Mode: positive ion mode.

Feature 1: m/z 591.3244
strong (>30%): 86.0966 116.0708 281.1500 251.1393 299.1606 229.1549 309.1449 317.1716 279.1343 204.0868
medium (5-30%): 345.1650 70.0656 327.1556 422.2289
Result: Likely formula C26H46N4O11 ([M+H]+, ion C26H47N4O11+). Estimated probability 0.76. Retention 155 s.
Fragment ions: m/z 70.0656 C4H8N+; m/z 86.0966 C5H12N+; m/z 116.0708 C5H10NO2+; m/z 204.0868 C8H14NO5+; m/z 229.1549 C11H21N2O3+; m/z 251.1393 C13H19N2O3+; m/z 279.1343 C14H19N2O4+; m/z 281.1500 C14H21N2O4+; m/z 299.1606 C14H23N2O5+; m/z 309.1449 C15H21N2O5+; m/z 317.1716 C14H25N2O6+; m/z 327.1556 C15H23N2O6+; m/z 345.1650 C15H25N2O7+

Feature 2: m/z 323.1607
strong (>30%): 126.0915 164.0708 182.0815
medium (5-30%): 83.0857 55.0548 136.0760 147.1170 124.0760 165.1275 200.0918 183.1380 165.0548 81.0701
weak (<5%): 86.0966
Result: Best ion formula, uncertain: C16H23N2O5+. This spectrum alone may not be enough to confirm it. Estimated probability 0.64. Retention 155 s.
Fragment ions: m/z 55.0548 C4H7+; m/z 81.0701 C6H9+; m/z 83.0857 C6H11+; m/z 86.0966 C5H12N+; m/z 124.0760 C7H10NO+; m/z 126.0915 C7H12NO+; m/z 136.0760 C8H10NO+; m/z 147.1170 C11H15+; m/z 164.0708 C9H10NO2+; m/z 165.0548 C9H9O3+; m/z 165.1275 C11H17O+; m/z 182.0815 C9H12NO3+; m/z 183.1380 C11H19O2+; m/z 200.0918 C9H14NO4+

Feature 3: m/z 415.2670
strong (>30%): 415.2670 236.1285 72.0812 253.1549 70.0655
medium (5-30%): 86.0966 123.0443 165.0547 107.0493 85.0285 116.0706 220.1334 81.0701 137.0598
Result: By mass alone: 123.0443 C7H7O2+, 116.0706 C5H10NO2+, 107.0493 C7H7O+, 86.0966 C5H12N+, 85.0285 C4H5O2+, 81.0701 C6H9+, 72.0812 C4H10N+, 70.0655 C4H8N+. Possible markers: 86.0966 (leucine or isoleucine immonium), 70.0655 (proline immonium). Retention 156 s.

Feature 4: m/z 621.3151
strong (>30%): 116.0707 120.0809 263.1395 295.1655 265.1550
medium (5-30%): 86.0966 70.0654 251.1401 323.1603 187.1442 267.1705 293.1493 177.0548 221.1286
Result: Likely formula C30H44N4O10 ([M+H]+, ion C30H45N4O10+). Estimated probability 0.86. Retention 157 s.
Fragment ions: m/z 70.0654 C4H8N+; m/z 86.0966 C5H12N+; m/z 116.0707 C5H10NO2+; m/z 120.0809 C8H10N+; m/z 177.0548 C10H9O3+; m/z 187.1442 C9H19N2O2+; m/z 221.1286 C12H17N2O2+; m/z 251.1401 C13H19N2O3+; m/z 263.1395 C14H19N2O3+; m/z 265.1550 C14H21N2O3+; m/z 267.1705 C14H23N2O3+; m/z 293.1493 C15H21N2O4+; m/z 295.1655 C15H23N2O4+; m/z 323.1603 C16H23N2O5+

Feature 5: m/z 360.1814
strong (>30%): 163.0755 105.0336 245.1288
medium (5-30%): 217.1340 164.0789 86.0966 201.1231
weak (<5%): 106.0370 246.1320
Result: Tentatively Di(propylene glycol) dibenzoate, CC(COCC(C)OC(=O)c1ccccc1)OC(=O)c1ccccc1 (C20H22O5, [M+NH4]+). Class: Benzene and substituted derivatives. Estimated probability 0.59. Retention 157 s.
Fragment ions: m/z 105.0336 C7H5O+; m/z 163.0755 C10H11O2+
Structure candidates for C20H22O5 [M+NH4]+, most likely first: Di(propylene glycol) dibenzoate, CC(COCC(C)OC(=O)c1ccccc1)OC(=O)c1ccccc1 (0.59); 2-(2-benzoyloxypropoxy)propyl benzoate, CC(COC(=O)c1ccccc1)OCC(C)OC(=O)c1ccccc1 (0.14); 2-(1-benzoyloxypropan-2-yloxy)propyl benzoate, CC(COC(=O)c1ccccc1)OC(C)COC(=O)c1ccccc1 (0.06); 3-(3-benzoyloxypropoxy)propyl benzoate, O=C(OCCCOCCCOC(=O)c1ccccc1)c1ccccc1 (0.04); something else (0.17)

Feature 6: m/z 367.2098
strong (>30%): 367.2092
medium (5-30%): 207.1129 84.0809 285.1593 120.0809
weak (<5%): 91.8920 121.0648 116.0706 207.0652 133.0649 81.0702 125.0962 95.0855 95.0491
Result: By mass alone: 125.0962 C8H13O+, 121.0648 C8H9O+, 120.0809 C8H10N+, 116.0706 C5H10NO2+, 95.0855 C7H11+, 95.0491 C6H7O+, 84.0809 C5H10N+, 81.0702 C6H9+. Possible markers: 120.0809 (phenylalanine immonium), 84.0809 (lysine or pipecolate immonium). Retention 158 s.

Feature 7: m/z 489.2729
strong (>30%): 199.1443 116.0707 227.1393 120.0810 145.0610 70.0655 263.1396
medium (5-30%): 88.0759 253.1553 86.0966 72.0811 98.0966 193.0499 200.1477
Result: Best ion formula, uncertain: C25H37N4O6+. Estimated probability 0.64. Retention 158 s.
Fragment ions: m/z 70.0655 C4H8N+; m/z 72.0811 C4H10N+; m/z 86.0966 C5H12N+; m/z 88.0759 C4H10NO+; m/z 98.0966 C6H12N+; m/z 116.0707 C5H10NO2+; m/z 120.0810 C8H10N+; m/z 145.0610 C5H9N2O3+; m/z 193.0499 C10H9O4+; m/z 199.1443 C10H19N2O2+; m/z 227.1393 C11H19N2O3+; m/z 253.1553 C13H21N2O3+; m/z 263.1396 C14H19N2O3+

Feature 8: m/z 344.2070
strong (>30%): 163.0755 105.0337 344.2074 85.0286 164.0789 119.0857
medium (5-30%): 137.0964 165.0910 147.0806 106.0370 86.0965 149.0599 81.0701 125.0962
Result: Tentatively the lipid CAR 10:2;O2 (C17H29NO6, [M+H]+). Estimated probability 0.69. Retention 160 s.
Fragment ions: m/z 81.0701 C6H9+; m/z 85.0286 C4H5O2+; m/z 86.0965 C5H12N+; m/z 105.0337 C7H5O+; m/z 119.0857 C9H11+; m/z 125.0962 C8H13O+; m/z 137.0964 C9H13O+; m/z 147.0806 C10H11O+; m/z 149.0599 C9H9O2+; m/z 163.0755 C10H11O2+; m/z 165.0910 C10H13O2+; m/z 344.2074 C17H30NO6+ (precursor)

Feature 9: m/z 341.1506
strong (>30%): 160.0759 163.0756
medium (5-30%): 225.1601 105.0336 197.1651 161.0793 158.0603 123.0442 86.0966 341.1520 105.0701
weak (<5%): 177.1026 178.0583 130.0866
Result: Best ion formula, uncertain: C19H21N2O4+. A better scan would help confirm this. Estimated probability 0.70. Retention 160 s.
Fragment ions: m/z 86.0966 C5H12N+; m/z 105.0336 C7H5O+; m/z 105.0701 C8H9+; m/z 123.0442 C7H7O2+; m/z 130.0866 C6H12NO2+; m/z 158.0603 C10H8NO+; m/z 160.0759 C10H10NO+; m/z 163.0756 C10H11O2+; m/z 177.1026 C10H13N2O+; m/z 341.1520 C19H21N2O4+ (precursor)
Structure candidates for C19H20N2O4 [M+H]+, most likely first: O=C(CCc1ccc(O)c(O)c1)NCCc1c[nH]c2ccc(O)cc12 (0.29); O=C(CCc1ccc(O)c(O)c1)NCCc1c[nH]c2c(O)cccc12 (0.04); something else (0.67)

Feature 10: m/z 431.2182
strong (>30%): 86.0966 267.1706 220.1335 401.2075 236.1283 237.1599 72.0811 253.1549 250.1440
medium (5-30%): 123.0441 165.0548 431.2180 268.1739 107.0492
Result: Likely formula C23H30N2O6 ([M+H]+, ion C23H31N2O6+). Estimated probability 0.75. Retention 160 s.
Fragment ions: m/z 72.0811 C4H10N+; m/z 86.0966 C5H12N+; m/z 107.0492 C7H7O+; m/z 123.0441 C7H7O2+; m/z 165.0548 C9H9O3+; m/z 220.1335 C13H18NO2+; m/z 236.1283 C13H18NO3+; m/z 237.1599 C13H21N2O2+; m/z 250.1440 C14H20NO3+; m/z 253.1549 C13H21N2O3+; m/z 267.1706 C14H23N2O3+; m/z 401.2075 C22H29N2O5+ loss of CH2O; m/z 431.2180 C23H31N2O6+ (precursor)

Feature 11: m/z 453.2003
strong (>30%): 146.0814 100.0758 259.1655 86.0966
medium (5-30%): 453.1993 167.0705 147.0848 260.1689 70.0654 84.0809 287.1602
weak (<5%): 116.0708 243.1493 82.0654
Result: Likely formula C23H30N2O6 ([M+Na]+, ion C23H30N2NaO6+). Class: Phenols. This ion alone may not settle the call. Estimated probability 0.86. Retention 161 s.
Fragment ions: m/z 70.0654 C4H8N+; m/z 82.0654 C5H8N+; m/z 84.0809 C5H10N+; m/z 86.0966 C5H12N+; m/z 100.0758 C5H10NO+; m/z 116.0708 C5H10NO2+; m/z 146.0814 C6H12NO3+; m/z 167.0705 C9H11O3+; m/z 243.1493 C15H19N2O+; m/z 259.1655 C12H23N2O4+; m/z 287.1602 C13H23N2O5+; m/z 453.1993 C23H30N2NaO6+ (precursor)

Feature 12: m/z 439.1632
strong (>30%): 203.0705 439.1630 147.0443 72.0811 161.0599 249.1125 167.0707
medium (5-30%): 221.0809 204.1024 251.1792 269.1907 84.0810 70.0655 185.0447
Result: Formula candidates: C21H28ClN2O6+ (score 0.14, explains 88%). By mass alone: 167.0707 C9H11O3+, 84.0810 C5H10N+, 72.0811 C4H10N+, 70.0655 C4H8N+. Possible markers: 84.0810 (lysine or pipecolate immonium), 70.0655 (proline immonium). Retention 162 s.

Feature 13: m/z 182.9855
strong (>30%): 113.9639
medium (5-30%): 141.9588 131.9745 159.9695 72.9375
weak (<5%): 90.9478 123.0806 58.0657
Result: Likely inorganic or metal-containing ion. Estimated probability 0.80. Retention 163 s.

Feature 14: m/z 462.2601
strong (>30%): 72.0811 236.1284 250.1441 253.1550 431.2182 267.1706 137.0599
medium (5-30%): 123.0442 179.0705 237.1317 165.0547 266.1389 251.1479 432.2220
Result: [M+NH4]+ of C24H32N2O6; a weak lead is JBIR-94, COc1cc(CCC(=O)NCCCCNC(=O)CCc2ccc(O)c(OC)c2)ccc1O or something close to it. Estimated probability 0.50. Retention 164 s.
Fragment ions: m/z 72.0811 C4H10N+; m/z 123.0442 C7H7O2+; m/z 137.0599 C8H9O2+; m/z 165.0547 C9H9O3+; m/z 179.0705 C10H11O3+; m/z 236.1284 C13H18NO3+; m/z 250.1441 C14H20NO3+; m/z 253.1550 C13H21N2O3+; m/z 266.1389 C14H20NO4+; m/z 267.1706 C14H23N2O3+; m/z 431.2182 C23H31N2O6+ loss of CH5N
Structure candidates for C24H32N2O6 [M+NH4]+, most likely first: JBIR-94, COc1cc(CCC(=O)NCCCCNC(=O)CCc2ccc(O)c(OC)c2)ccc1O (0.19); COc1ccc(CCC(=O)NCCCCNC(=O)CCc2ccc(OC)c(O)c2)cc1O (in silico) (0.05); something else (0.76)

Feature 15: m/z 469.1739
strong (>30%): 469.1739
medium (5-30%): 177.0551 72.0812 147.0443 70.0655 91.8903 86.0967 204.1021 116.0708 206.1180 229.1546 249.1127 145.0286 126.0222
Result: Best ion formula, uncertain: C23H30KN2O6+. This ion alone may not settle the call. Estimated probability 0.62. Retention 164 s.
Fragment ions: m/z 70.0655 C4H8N+; m/z 72.0812 C4H10N+; m/z 86.0967 C5H12N+; m/z 116.0708 C5H10NO2+; m/z 145.0286 C9H5O2+; m/z 147.0443 C9H7O2+; m/z 177.0551 C10H9O3+; m/z 204.1021 C12H14NO2+; m/z 206.1180 C12H16NO2+; m/z 229.1546 C11H21N2O3+; m/z 249.1127 C14H17O4+; m/z 469.1739 C23H30KN2O6+ (precursor)

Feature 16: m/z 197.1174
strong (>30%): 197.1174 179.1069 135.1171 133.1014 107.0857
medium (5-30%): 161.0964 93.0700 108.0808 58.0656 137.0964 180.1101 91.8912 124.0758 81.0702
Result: Likely Loliolide, CC1(C)CC(O)CC2(C)OC(=O)C=C12 (C11H16O3, [M+H]+). Class: Benzofurans. Estimated probability 0.82. Retention 165 s.
Fragment ions: m/z 81.0702 C6H9+; m/z 93.0700 C7H9+; m/z 107.0857 C8H11+ loss of C3H6O3; m/z 133.1014 C10H13+ loss of CH2O2 + H2O; m/z 135.1171 C10H15+ loss of CH2O3; m/z 137.0964 C9H13O+ loss of C2H4O2; m/z 161.0964 C11H13O+ loss of 2 H2O; m/z 179.1069 C11H15O2+ loss of H2O; m/z 197.1174 C11H17O3+ (precursor)
Structure candidates for C11H16O3 [M+H]+, most likely first: Loliolide, CC1(C)CC(O)CC2(C)OC(=O)C=C12 (0.82); something else (0.18)

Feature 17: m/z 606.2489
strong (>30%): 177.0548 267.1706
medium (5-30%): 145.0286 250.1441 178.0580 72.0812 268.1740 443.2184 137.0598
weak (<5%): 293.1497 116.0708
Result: Formula candidates: C29H40N3O9S+ (score 0.20, explains 92%). By mass alone: 72.0812 C4H10N+. Retention 165 s.

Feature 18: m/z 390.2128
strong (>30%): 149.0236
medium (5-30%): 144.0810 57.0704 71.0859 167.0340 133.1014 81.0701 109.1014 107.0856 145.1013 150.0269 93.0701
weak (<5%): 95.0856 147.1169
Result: By mass alone: 145.1013 C11H13+, 144.0810 C10H10N+, 133.1014 C10H13+, 109.1014 C8H13+, 107.0856 C8H11+, 93.0701 C7H9+, 81.0701 C6H9+, 71.0859 C5H11+, 57.0704 C4H9+. Retention 166 s.

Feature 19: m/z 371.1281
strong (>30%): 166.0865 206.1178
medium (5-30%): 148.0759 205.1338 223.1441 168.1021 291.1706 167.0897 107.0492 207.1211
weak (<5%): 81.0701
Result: Formula candidates: C16H23N2O6S+ (score 0.20, explains 92%). By mass alone: 107.0492 C7H7O+. Retention 166 s.

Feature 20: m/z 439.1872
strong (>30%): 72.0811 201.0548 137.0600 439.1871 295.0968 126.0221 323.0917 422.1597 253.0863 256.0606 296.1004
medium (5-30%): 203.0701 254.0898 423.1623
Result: Likely formula C24H26N2O6 ([M+H]+, ion C24H27N2O6+). A better scan would help confirm this. Estimated probability 0.79. Retention 167 s.
Fragment ions: m/z 72.0811 C4H10N+; m/z 137.0600 C8H9O2+; m/z 201.0548 C12H9O3+; m/z 203.0701 C12H11O3+; m/z 253.0863 C16H13O3+; m/z 256.0606 C14H10NO4+; m/z 295.0968 C18H15O4+; m/z 323.0917 C19H15O5+; m/z 422.1597 C24H24NO6+ loss of NH3; m/z 439.1871 C24H27N2O6+ (precursor)

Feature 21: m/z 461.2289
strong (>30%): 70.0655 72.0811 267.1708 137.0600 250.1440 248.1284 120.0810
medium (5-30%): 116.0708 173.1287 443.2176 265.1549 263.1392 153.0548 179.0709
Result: Best ion formula, uncertain: C24H33N2O7+. Estimated probability 0.83. Retention 167 s.
Fragment ions: m/z 70.0655 C4H8N+; m/z 72.0811 C4H10N+; m/z 116.0708 C5H10NO2+; m/z 120.0810 C8H10N+; m/z 137.0600 C8H9O2+; m/z 153.0548 C8H9O3+; m/z 173.1287 C8H17N2O2+; m/z 179.0709 C10H11O3+; m/z 248.1284 C14H18NO3+; m/z 250.1440 C14H20NO3+; m/z 263.1392 C14H19N2O3+; m/z 265.1549 C14H21N2O3+; m/z 267.1708 C14H23N2O3+; m/z 443.2176 C24H31N2O6+ loss of H2O

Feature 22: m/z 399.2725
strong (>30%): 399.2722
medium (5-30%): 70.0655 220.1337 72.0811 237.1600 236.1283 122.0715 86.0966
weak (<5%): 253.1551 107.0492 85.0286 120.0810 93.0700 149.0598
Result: Formula candidates: C18H35N6O4+ (score 0.13, explains 100%). By mass alone: 122.0715 C6H8N3+, 120.0810 C8H10N+, 107.0492 C7H7O+, 93.0700 C7H9+, 86.0966 C5H12N+, 85.0286 C4H5O2+, 72.0811 C4H10N+, 70.0655 C4H8N+. Possible markers: 86.0966 (leucine or isoleucine immonium), 70.0655 (proline immonium). Retention 167 s.

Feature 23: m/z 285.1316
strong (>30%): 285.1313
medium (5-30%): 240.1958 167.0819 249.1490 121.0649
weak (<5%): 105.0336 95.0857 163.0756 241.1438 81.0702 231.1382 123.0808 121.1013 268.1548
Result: By mass alone: 167.0819 C8H11N2O2+, 123.0808 C8H11O+, 121.1013 C9H13+, 121.0649 C8H9O+, 95.0857 C7H11+, 81.0702 C6H9+. Retention 167 s.

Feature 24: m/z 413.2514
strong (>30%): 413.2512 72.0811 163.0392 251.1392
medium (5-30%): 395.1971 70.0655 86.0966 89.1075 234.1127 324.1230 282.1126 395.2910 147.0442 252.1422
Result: By mass alone: 89.1075 C4H13N2+, 86.0966 C5H12N+, 72.0811 C4H10N+, 70.0655 C4H8N+. Possible markers: 86.0966 (leucine or isoleucine immonium), 70.0655 (proline immonium). Retention 168 s.

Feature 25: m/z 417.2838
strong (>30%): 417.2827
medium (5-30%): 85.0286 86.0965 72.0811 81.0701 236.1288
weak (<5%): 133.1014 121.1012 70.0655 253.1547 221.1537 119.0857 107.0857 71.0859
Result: By mass alone: 133.1014 C10H13+, 121.1012 C9H13+, 119.0857 C9H11+, 107.0857 C8H11+, 86.0965 C5H12N+, 85.0286 C4H5O2+, 81.0701 C6H9+, 72.0811 C4H10N+, 71.0859 C5H11+, 70.0655 C4H8N+. Possible markers: 86.0965 (leucine or isoleucine immonium), 70.0655 (proline immonium). Retention 168 s.

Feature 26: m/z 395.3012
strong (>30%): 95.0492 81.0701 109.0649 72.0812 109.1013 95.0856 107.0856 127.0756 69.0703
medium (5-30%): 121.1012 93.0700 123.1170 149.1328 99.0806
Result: By mass alone: 149.1328 C11H17+, 127.0756 C7H11O2+, 123.1170 C9H15+, 121.1012 C9H13+, 109.1013 C8H13+, 109.0649 C7H9O+, 107.0856 C8H11+, 99.0806 C6H11O+, 95.0856 C7H11+, 95.0492 C6H7O+, 93.0700 C7H9+, 81.0701 C6H9+, 72.0812 C4H10N+, 69.0703 C5H9+. Retention 169 s.

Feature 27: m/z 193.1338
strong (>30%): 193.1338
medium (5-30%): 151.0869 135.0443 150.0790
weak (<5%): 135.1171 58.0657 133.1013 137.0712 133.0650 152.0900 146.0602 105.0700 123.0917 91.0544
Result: Likely formula C11H16N2O ([M+H]+, ion C11H17N2O+). Estimated probability 0.76. Retention 169 s.
Fragment ions: m/z 58.0657 C3H8N+; m/z 91.0544 C7H7+; m/z 105.0700 C8H9+ loss of C3H8N2O; m/z 123.0917 C7H11N2+ loss of C4H6O; m/z 133.0650 C9H9O+ loss of C2H8N2; m/z 133.1013 C10H13+ loss of CH4N2O; m/z 135.1171 C10H15+ loss of CH2N2O; m/z 137.0712 C7H9N2O+ loss of C4H8; m/z 150.0790 C8H10N2O+•; m/z 151.0869 C8H11N2O+ loss of C3H6; m/z 193.1338 C11H17N2O+ (precursor)

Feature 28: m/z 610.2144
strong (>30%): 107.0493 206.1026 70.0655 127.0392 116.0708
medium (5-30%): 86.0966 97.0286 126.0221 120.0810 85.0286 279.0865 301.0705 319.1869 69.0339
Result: Best ion formula, uncertain: C28H36NO14+. This ion alone may not settle the call. Estimated probability 0.55. Retention 170 s.
Fragment ions: m/z 69.0339 C4H5O+; m/z 70.0655 C4H8N+; m/z 85.0286 C4H5O2+; m/z 86.0966 C5H12N+; m/z 97.0286 C5H5O2+; m/z 107.0493 C7H7O+; m/z 116.0708 C5H10NO2+; m/z 120.0810 C8H10N+; m/z 127.0392 C6H7O3+; m/z 206.1026 C8H16NO5+; m/z 279.0865 C14H15O6+; m/z 301.0705 C16H13O6+

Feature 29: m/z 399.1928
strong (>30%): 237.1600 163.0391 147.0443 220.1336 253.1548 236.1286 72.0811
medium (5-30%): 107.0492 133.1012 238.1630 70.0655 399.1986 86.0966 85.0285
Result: Likely formula C22H26N2O5 ([M+H]+, ion C22H27N2O5+). A better scan would help confirm this. Estimated probability 0.78. Retention 170 s.
Fragment ions: m/z 70.0655 C4H8N+; m/z 72.0811 C4H10N+; m/z 85.0285 C4H5O2+; m/z 86.0966 C5H12N+; m/z 107.0492 C7H7O+; m/z 133.1012 C10H13+; m/z 147.0443 C9H7O2+; m/z 163.0391 C9H7O3+; m/z 220.1336 C13H18NO2+; m/z 236.1286 C13H18NO3+; m/z 237.1600 C13H21N2O2+; m/z 253.1548 C13H21N2O3+
Structure candidates for C22H26N2O5 [M+H]+, most likely first: O=C(C=Cc1ccc(O)cc1)NCCCCNC(=O)CCc1ccc(O)c(O)c1 (in silico) (0.12); something else (0.88)

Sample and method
Source: Mus musculus
MS platform: Q Exactive
Study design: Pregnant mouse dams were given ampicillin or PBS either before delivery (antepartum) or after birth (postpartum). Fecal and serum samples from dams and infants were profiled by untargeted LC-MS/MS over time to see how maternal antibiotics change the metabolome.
Material: feces
Method: C18 positive mode DDA Q Exactive
Study: Maternal Infant Mouse Antibiotics
Tags: antibiotics, milk
Repository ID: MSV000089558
